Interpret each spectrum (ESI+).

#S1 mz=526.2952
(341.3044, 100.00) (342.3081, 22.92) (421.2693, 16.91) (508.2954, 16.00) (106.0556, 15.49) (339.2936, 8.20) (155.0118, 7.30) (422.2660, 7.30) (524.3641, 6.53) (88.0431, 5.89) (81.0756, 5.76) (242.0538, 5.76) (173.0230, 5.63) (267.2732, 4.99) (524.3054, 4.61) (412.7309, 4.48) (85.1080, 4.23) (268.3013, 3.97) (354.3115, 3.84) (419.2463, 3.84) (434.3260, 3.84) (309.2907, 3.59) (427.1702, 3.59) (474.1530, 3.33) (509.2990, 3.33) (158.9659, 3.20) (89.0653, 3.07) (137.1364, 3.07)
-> Ion formula probably C27H45NO7P+. The call may need more than this one scan. Confidence 0.55. Retention 6.9 min.
Peak formulas, by exact mass: 421.2693: C21H42O6P+; 341.3044: C21H41O3+

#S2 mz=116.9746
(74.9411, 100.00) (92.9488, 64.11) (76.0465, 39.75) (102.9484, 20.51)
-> Reads as inorganic or metal-containing ion. This scan alone may not settle the call. Confidence 0.64. Retention 8.7 min.

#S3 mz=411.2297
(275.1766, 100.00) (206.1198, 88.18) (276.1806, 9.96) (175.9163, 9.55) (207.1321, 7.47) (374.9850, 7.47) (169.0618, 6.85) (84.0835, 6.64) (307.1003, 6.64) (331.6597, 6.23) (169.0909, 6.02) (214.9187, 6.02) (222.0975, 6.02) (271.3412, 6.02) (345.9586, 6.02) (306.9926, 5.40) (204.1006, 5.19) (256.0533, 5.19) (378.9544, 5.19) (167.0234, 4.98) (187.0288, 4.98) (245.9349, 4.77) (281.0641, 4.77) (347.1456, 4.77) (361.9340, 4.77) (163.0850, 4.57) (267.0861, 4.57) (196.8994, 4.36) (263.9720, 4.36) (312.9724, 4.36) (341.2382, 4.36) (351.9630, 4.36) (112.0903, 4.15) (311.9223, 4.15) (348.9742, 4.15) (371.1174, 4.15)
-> Ion formula probably C24H31N2O4+. Confidence 0.53. Retention 2.7 min.
Peak formulas, by exact mass: 275.1766: C16H23N2O2+; 204.1006: C12H14NO2+; 169.0618: C7H9N2O3+

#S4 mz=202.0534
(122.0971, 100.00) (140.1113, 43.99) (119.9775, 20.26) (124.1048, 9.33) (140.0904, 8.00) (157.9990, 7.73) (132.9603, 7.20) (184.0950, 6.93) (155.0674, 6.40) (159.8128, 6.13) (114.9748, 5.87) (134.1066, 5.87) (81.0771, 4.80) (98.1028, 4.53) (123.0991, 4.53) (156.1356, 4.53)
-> Precursor loses SO3 to 122.0971. No formula scored well. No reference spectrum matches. Retention 0.8 min.

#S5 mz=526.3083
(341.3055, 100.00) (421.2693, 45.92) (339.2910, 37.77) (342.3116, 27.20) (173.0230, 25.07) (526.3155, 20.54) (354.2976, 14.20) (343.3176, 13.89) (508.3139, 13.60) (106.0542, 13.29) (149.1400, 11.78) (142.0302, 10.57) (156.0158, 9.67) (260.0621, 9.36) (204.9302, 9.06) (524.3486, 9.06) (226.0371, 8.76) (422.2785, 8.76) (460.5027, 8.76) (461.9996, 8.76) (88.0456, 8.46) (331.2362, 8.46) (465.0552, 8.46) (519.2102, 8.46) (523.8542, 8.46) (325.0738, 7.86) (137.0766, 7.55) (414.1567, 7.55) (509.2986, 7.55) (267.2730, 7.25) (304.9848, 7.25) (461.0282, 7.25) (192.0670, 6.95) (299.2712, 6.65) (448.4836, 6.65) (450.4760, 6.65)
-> No formula scored well. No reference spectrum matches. Retention 5.4 min.

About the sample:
Sample origin: Homo sapiens
MS platform: impact
Method: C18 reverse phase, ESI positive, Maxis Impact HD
Material: feces
Clinical group: healthy
Extract: ethanol-water (9:1)
Time: day 12
Data set: Malawi Legume Study
Accession: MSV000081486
